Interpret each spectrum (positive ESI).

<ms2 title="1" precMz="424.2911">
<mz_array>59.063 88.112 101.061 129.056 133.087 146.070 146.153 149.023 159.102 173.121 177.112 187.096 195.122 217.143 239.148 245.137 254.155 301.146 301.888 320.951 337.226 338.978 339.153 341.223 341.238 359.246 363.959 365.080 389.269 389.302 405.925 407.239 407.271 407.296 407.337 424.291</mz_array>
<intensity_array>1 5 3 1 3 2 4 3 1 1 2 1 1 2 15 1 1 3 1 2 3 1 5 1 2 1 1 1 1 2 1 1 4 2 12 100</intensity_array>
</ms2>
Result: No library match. No formula scored well. Small ions: 146.153 C8H20NO+, 88.112 C5H14N+. RT 12.3 min.

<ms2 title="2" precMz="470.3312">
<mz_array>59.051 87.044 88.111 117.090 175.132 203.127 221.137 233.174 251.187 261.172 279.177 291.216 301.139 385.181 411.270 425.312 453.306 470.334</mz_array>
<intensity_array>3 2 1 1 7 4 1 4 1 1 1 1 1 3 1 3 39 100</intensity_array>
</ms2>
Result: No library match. No formula scored well. Mass differences fit NH3 to 453.306. Small ions: 87.044 C4H7O2+. RT 12.4 min.

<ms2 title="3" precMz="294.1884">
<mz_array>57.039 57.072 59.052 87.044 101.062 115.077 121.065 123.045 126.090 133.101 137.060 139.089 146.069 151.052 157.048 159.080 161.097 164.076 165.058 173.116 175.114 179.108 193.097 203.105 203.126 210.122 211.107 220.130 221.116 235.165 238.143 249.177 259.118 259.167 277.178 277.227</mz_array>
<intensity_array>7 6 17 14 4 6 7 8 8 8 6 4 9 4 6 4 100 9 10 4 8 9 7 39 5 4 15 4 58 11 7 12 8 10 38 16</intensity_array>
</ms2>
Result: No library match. No formula scored well. Small ions: 133.101 C10H13+, 87.044 C4H7O2+. RT 12.5 min.

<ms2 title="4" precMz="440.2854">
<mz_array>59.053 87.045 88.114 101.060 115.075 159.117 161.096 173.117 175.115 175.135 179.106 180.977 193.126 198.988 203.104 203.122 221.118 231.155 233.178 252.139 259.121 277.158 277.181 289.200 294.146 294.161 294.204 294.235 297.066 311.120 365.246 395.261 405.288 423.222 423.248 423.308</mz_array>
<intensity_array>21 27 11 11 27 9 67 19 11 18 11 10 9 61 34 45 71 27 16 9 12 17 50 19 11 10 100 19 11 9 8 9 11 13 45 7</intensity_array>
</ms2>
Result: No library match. No formula scored well. Small ions: 159.117 C12H15+, 87.045 C4H7O2+. RT 12.5 min.

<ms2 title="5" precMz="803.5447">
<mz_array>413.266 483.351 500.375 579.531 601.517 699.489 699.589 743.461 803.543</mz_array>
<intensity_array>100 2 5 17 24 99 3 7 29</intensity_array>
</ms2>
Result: Tentative composition C48H76NaO8+. RT 12.5 min.

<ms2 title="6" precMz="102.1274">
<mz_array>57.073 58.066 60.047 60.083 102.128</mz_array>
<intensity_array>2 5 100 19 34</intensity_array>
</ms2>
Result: Tentative composition C6H16N+. Much of the strong signal is not assigned to this ion. RT 16.5 min.

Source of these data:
Organism: Mus musculus
Sex: male
Time: 1 year old
Material: retinal tissue
Genotype: ABCA1/ABCG1 double knockout, RPE specific (Tyrosinase Cre)
Method: QTOF positive mode
Dataset: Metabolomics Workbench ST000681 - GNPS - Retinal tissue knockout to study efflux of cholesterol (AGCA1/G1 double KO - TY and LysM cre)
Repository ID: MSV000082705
